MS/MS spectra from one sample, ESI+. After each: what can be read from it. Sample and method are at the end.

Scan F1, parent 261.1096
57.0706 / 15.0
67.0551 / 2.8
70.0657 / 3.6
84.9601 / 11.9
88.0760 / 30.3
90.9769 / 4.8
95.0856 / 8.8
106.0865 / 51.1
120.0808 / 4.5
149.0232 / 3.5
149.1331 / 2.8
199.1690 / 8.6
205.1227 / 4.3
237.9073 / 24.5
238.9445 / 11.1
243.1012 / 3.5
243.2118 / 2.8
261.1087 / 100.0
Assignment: Tentative composition C13H18NaO4+. Another ion of the same compound would help confirm this. RT 5.0 min.

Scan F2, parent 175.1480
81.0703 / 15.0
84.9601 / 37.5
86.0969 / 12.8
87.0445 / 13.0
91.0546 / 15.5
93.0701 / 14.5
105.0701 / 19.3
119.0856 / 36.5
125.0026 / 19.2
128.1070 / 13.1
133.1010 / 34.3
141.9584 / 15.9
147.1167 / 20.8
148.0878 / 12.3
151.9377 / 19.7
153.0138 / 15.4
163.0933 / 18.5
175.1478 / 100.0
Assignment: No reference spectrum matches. Formula: undetermined. Precursor loses C2H4 to 147.1167, C3H6 to 133.1010, C4H8 to 119.0856. Small ions: 147.1167 C11H15+, 133.1010 C10H13+, 119.0856 C9H11+, 105.0701 C8H9+, 93.0701 C7H9+, 91.0546 C7H7+, 81.0703 C6H9+. Possible markers: 91.0546 (benzyl or tropylium). RT 4.9 min.

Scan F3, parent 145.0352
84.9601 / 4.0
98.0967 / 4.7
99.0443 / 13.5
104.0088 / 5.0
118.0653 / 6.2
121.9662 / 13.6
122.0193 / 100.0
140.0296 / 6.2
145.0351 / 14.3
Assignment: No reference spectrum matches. Formula: undetermined. RT 4.9 min.

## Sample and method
Acquired on: Q Exactive
Preparation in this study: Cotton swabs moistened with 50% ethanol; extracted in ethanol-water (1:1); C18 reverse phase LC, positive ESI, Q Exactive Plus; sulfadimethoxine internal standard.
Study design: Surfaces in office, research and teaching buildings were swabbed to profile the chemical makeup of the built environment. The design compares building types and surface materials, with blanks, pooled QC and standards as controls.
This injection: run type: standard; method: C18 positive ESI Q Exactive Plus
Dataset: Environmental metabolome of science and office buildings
